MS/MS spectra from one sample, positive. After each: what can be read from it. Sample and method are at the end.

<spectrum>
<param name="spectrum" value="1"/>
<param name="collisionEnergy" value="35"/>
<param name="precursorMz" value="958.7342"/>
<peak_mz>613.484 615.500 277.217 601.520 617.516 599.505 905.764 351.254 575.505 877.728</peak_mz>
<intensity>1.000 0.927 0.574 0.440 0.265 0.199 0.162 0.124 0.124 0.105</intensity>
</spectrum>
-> No annotation. The spectrum may be mixed. RT = 8.7 min

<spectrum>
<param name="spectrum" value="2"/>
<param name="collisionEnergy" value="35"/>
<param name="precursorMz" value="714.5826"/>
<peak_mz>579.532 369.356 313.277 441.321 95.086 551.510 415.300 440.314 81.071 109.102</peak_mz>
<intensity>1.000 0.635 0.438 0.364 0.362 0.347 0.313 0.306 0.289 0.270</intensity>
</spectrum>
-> By mass alone: 81.071 C6H9+. RT = 8.7 min

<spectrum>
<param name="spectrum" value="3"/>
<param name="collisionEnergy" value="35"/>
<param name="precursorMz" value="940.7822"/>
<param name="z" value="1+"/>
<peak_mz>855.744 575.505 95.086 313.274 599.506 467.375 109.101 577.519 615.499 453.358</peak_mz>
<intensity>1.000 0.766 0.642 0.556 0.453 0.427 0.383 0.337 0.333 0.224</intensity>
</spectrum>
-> By mass alone: 109.101 C8H13+, 95.086 C7H11+. RT = 8.8 min

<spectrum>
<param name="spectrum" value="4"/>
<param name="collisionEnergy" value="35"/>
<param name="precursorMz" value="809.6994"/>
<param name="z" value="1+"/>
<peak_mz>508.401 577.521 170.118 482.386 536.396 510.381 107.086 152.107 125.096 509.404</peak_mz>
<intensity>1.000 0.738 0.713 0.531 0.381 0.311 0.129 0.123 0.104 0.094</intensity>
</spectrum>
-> By mass alone: 170.118 C9H16NO2+, 152.107 C9H14NO+, 125.096 C8H13O+, 107.086 C8H11+. RT = 8.7 min

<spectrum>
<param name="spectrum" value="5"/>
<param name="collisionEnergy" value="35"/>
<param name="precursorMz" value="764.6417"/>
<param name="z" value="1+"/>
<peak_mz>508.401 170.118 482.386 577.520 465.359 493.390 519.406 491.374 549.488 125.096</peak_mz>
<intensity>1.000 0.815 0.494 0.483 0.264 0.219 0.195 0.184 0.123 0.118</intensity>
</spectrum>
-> Likely formula C46H85NO7 ([M+H]+, ion C46H86NO7+). Likely class: Glycerolipids. RT = 8.7 min.
Possible structures for C46H85NO7 [M+H]+ (probability): CCCCCCCCC=CCCCCCCCC(=O)OC(COC(=O)CCCCCCCCCCCCCCC)COC(=O)CCCCCCCC(N)=O (in silico): 8%; CCCCCCCCC=CCCCCCCCC(=O)OCC(COC(=O)CCCCCCCCCCCCCCC)OC(=O)CCCCCCCC(N)=O (in silico): 5%; CCCCCCCCC=CCCCCCCCC(=O)OCC(COC(=O)CCCCCCCC(N)=O)OC(=O)CCCCCCCCCCCCCCC (in silico): 3%; none of these: 84%
Peaks: 125.096 C8H13O+; 170.118 C9H16NO2+; 465.359 C28H49O5+; 482.386 C28H52NO5+; 491.374 C30H51O5+; 493.390 C30H53O5+; 508.401 C30H54NO5+; 519.406 C32H55O5+; 549.488 C35H65O4+; 577.520 C37H69O4+

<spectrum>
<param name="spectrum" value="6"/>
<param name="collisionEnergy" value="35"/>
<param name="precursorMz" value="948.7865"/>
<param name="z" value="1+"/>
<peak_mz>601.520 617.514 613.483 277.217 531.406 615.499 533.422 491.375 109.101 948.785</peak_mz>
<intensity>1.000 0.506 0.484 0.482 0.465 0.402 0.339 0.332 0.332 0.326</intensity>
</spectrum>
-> Best ion formula, uncertain: C57H106NO9+. RT = 8.8 min.
Peaks: 109.101 C8H13+; 277.217 C18H29O2+; 491.375 C30H51O5+; 531.406 C33H55O5+; 533.422 C33H57O5+; 601.520 C39H69O4+; 615.499 C39H67O5+; 617.514 C39H69O5+; 948.785 C57H106NO9+ precursor

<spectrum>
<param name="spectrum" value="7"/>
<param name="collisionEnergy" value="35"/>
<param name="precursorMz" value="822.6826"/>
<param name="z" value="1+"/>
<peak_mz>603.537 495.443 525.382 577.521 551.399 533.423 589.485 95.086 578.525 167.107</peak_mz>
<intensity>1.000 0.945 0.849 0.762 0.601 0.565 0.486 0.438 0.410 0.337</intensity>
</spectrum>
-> By mass alone: 167.107 C10H15O2+, 95.086 C7H11+. RT = 8.7 min

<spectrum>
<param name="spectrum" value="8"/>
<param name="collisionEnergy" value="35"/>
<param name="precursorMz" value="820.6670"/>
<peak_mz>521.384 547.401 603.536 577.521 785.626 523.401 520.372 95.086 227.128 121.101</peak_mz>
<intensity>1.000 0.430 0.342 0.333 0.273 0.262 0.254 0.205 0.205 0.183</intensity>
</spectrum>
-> Best ion formula, uncertain: C49H90NO8+. RT = 8.7 min.
Peaks: 95.086 C7H11+; 227.128 C12H19O4+; 521.384 C31H53O6+; 523.401 C31H55O6+; 547.401 C33H55O6+; 577.521 C37H69O4+; 603.536 C39H71O4+; 785.626 C49H85O7+ (loss of H2O + NH3)

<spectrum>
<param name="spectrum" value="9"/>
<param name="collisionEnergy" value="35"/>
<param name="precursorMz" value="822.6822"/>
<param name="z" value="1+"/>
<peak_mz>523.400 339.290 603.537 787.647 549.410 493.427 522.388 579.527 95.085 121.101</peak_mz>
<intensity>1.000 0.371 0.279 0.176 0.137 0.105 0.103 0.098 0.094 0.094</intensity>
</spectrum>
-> Best ion formula, uncertain: C49H92NO8+. RT = 8.8 min.
Peaks: 95.085 C7H11+; 339.290 C21H39O3+; 493.427 C31H57O4+; 523.400 C31H55O6+; 603.537 C39H71O4+; 787.647 C49H87O7+ (loss of H2O + NH3)

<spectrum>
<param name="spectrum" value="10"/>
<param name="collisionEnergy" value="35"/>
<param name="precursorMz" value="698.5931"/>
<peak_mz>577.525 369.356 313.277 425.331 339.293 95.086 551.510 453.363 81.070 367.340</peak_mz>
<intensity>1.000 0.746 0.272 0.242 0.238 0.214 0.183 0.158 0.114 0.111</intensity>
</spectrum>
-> By mass alone: 95.086 C7H11+, 81.070 C6H9+. RT = 8.8 min

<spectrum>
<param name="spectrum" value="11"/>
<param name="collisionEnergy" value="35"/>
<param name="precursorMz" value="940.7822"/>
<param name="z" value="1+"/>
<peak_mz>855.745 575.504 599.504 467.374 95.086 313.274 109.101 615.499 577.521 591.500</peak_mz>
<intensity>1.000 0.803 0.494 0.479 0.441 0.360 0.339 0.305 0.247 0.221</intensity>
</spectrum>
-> By mass alone: 109.101 C8H13+, 95.086 C7H11+. RT = 8.7 min

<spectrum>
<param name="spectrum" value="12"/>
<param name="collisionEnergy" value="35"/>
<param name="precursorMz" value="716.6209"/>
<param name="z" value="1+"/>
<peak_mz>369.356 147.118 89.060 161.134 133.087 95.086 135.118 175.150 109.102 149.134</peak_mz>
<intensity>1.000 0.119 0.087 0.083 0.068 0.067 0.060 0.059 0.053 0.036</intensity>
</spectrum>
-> By mass alone: 95.086 C7H11+, 89.060 C4H9O2+. RT = 8.7 min

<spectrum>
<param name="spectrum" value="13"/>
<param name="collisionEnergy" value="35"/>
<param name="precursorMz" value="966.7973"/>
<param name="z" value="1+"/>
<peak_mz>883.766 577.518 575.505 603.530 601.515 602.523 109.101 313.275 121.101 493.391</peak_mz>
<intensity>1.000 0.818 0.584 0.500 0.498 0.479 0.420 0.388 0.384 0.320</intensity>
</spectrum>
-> By mass alone: 109.101 C8H13+. RT = 8.7 min

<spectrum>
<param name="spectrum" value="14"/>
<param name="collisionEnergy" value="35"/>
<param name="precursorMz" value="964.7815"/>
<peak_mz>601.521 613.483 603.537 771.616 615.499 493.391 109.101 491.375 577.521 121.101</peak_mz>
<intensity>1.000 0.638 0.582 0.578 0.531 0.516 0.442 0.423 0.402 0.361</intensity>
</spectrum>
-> By mass alone: 109.101 C8H13+. RT = 8.8 min

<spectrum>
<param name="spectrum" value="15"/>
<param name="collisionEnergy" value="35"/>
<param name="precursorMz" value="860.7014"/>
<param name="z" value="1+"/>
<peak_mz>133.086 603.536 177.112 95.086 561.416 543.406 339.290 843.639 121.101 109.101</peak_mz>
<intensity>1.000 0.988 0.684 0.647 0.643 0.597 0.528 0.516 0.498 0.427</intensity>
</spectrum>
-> By mass alone: 133.086 C6H13O3+, 109.101 C8H13+, 95.086 C7H11+. Commonly read as 133.086 (polyethylene glycol unit), though other structures fit. RT = 8.7 min

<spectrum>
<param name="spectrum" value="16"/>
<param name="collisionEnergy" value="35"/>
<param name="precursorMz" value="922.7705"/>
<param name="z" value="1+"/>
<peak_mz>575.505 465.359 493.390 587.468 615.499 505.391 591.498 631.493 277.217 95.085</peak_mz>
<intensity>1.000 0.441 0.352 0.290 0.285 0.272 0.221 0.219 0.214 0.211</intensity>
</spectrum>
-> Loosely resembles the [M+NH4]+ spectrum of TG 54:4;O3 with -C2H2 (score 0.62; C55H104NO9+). By mass alone: 95.085 C7H11+. RT = 8.7 min

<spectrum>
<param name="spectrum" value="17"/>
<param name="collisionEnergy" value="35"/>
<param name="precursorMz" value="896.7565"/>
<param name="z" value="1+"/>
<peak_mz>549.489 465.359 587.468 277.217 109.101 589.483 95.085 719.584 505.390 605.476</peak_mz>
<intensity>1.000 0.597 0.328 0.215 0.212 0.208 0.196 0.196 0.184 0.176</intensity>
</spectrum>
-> By mass alone: 109.101 C8H13+, 95.085 C7H11+. RT = 8.8 min

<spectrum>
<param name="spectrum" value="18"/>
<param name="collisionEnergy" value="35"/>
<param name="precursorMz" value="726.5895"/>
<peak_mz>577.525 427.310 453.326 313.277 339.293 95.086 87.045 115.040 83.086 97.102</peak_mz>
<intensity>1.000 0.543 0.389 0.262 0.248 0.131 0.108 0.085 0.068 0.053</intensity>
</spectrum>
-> Composition C42H80NO8+; not identified further. RT = 8.8 min

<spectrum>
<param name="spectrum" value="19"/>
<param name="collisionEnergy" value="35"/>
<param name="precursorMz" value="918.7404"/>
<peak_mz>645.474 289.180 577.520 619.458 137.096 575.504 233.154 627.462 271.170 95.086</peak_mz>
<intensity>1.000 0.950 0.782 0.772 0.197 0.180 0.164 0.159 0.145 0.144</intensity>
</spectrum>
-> Best ion formula, uncertain: C55H100NO9+. RT = 8.8 min.
Peaks: 95.086 C7H11+; 137.096 C9H13O+; 233.154 C15H21O2+; 271.170 C18H23O2+; 289.180 C18H25O3+; 575.504 C37H67O4+; 577.520 C37H69O4+; 619.458 C37H63O7+; 645.474 C39H65O7+

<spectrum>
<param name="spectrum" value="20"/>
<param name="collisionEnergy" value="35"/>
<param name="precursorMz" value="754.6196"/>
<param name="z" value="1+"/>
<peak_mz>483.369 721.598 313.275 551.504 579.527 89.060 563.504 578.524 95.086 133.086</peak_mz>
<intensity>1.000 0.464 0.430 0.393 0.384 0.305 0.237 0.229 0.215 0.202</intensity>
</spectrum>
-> Best ion formula, uncertain: C44H84NO8+. RT = 8.8 min.
Peaks: 95.086 C7H11+; 313.275 C19H37O3+; 483.369 C28H51O6+; 551.504 C35H67O4+; 563.504 C36H67O4+

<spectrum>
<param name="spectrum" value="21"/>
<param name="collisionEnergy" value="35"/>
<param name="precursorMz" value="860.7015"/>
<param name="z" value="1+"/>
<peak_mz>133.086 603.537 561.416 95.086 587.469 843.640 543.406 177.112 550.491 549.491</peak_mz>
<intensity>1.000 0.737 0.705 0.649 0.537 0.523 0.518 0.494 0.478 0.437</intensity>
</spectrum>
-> By mass alone: 133.086 C6H13O3+, 95.086 C7H11+. Commonly read as 133.086 (polyethylene glycol unit), though other structures fit. RT = 8.8 min

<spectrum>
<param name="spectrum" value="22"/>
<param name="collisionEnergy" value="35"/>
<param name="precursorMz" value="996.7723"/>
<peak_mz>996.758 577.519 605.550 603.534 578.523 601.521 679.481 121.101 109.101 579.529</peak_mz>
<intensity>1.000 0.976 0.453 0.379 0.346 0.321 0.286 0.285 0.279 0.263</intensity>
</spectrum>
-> By mass alone: 109.101 C8H13+. RT = 8.8 min

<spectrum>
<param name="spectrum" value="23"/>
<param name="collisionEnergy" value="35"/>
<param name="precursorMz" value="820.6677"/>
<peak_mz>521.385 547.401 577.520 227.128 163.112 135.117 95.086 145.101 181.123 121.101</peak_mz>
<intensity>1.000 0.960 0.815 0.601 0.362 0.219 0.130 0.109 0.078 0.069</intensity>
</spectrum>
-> Best ion formula, uncertain: C49H90NO8+. RT = 8.8 min.
Peaks: 95.086 C7H11+; 145.101 C11H13+; 163.112 C11H15O+; 181.123 C11H17O2+; 227.128 C12H19O4+; 521.385 C31H53O6+; 547.401 C33H55O6+; 577.520 C37H69O4+

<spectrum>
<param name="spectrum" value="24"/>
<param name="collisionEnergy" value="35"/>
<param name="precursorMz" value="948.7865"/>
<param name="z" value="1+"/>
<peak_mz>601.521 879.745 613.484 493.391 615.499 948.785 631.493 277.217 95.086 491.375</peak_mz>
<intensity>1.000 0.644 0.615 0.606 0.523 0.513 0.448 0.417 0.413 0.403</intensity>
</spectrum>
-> Best ion formula, uncertain: C57H106NO9+. RT = 8.7 min.
Peaks: 95.086 C7H11+; 277.217 C18H29O2+; 491.375 C30H51O5+; 493.391 C30H53O5+; 601.521 C39H69O4+; 615.499 C39H67O5+; 631.493 C39H67O6+; 948.785 C57H106NO9+ precursor

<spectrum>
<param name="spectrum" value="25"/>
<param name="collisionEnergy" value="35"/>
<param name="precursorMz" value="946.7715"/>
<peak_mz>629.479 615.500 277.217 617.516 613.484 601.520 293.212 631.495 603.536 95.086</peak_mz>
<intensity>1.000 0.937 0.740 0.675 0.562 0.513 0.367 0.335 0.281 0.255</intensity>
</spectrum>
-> Best ion formula, uncertain: C57H104NO9+. RT = 8.7 min.
Peaks: 95.086 C7H11+; 277.217 C18H29O2+; 293.212 C18H29O3+; 601.520 C39H69O4+; 603.536 C39H71O4+; 613.484 C39H65O5+; 615.500 C39H67O5+; 617.516 C39H69O5+; 629.479 C39H65O6+; 631.495 C39H67O6+

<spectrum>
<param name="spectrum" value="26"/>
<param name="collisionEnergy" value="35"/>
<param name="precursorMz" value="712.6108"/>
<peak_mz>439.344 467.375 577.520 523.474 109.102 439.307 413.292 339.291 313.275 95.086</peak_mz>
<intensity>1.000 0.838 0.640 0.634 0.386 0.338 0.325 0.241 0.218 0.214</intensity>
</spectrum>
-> Best ion formula, uncertain: C42H82NO7+. The spectrum may be mixed. RT = 8.8 min.
Peaks: 95.086 C7H11+; 109.102 C8H13+; 313.275 C19H37O3+; 339.291 C21H39O3+; 413.292 C23H41O6+; 439.344 C26H47O5+; 467.375 C28H51O5+; 523.474 C33H63O4+; 577.520 C37H69O4+

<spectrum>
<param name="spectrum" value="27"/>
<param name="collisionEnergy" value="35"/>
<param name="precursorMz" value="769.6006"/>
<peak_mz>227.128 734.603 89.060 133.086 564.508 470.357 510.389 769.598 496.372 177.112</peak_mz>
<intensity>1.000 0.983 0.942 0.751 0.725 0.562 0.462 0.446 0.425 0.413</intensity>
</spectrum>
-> By mass alone: 133.086 C6H13O3+, 89.060 C4H9O2+. Commonly read as 133.086 (polyethylene glycol unit), 89.060 (polyethylene glycol unit), though other structures fit. The spectrum may be mixed. RT = 8.8 min

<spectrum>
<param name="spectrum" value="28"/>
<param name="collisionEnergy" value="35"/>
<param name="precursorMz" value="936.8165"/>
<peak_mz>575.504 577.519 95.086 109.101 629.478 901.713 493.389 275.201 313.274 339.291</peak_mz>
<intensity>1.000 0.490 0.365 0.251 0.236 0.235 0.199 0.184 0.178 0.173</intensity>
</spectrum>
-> By mass alone: 109.101 C8H13+, 95.086 C7H11+. RT = 8.7 min

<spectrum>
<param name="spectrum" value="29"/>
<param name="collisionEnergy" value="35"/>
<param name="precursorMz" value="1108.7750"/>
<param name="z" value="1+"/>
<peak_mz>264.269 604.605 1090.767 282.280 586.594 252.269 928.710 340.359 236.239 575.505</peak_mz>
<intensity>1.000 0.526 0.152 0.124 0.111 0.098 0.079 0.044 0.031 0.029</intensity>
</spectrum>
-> Likely formula C58H109NO18 ([M+H]+, ion C58H110NO18+). Likely class: Sphingolipids. RT = 8.7 min.
Possible structures for C58H109NO18 [M+H]+ (probability): CCCCCCCCCCCCCC=CC(O)C(COC1OC(CO)C(OC2OC(CO)C(OC3OC(CO)C(O)C(O)C3O)C(O)C2O)C(O)C1O)NC(=O)CCCCCCCCCCCCCCCCCCCCC: 29%; CCCCCCCCCCCCCC=CC(O)C(COC1OC(COC2OC(CO)C(OC3OC(CO)C(O)C(O)C3O)C(O)C2O)C(O)C(O)C1O)NC(=O)CCCCCCCCCCCCCCCCCCCCC: 10%; iGb3Cer d18:1/22:0, CCCCCCCCCCCCCC=CC(O)C(COC1OC(CO)C(OC2OC(CO)C(O)C(OC3OC(CO)C(O)C(O)C3O)C2O)C(O)C1O)NC(=O)CCCCCCCCCCCCCCCCCCCCC: 6%; none of these: 55%
Peaks: 252.269 C17H34N+; 264.269 C18H34N+; 282.280 C18H36NO+; 340.359 C22H46NO+; 928.710 C52H98NO12+

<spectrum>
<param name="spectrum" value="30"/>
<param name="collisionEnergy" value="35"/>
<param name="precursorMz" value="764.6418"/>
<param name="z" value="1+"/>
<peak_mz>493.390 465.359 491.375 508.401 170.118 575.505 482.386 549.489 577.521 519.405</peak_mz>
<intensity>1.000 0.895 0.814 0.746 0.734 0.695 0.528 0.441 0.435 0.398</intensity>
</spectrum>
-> Best ion formula, uncertain: C46H86NO7+. RT = 8.8 min.
Peaks: 170.118 C9H16NO2+; 465.359 C28H49O5+; 482.386 C28H52NO5+; 491.375 C30H51O5+; 493.390 C30H53O5+; 508.401 C30H54NO5+; 519.405 C32H55O5+; 549.489 C35H65O4+; 575.505 C37H67O4+; 577.521 C37H69O4+

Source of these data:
Source: Homo sapiens
Mass spectrometer: Obitrap ID-X Tribrid
Method: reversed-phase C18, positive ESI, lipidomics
Clinical group: deceased body donor
Decomposition stage: Fresh
Time: 2-10 days (fresh, pre-placement)
Material: tibial bone
Data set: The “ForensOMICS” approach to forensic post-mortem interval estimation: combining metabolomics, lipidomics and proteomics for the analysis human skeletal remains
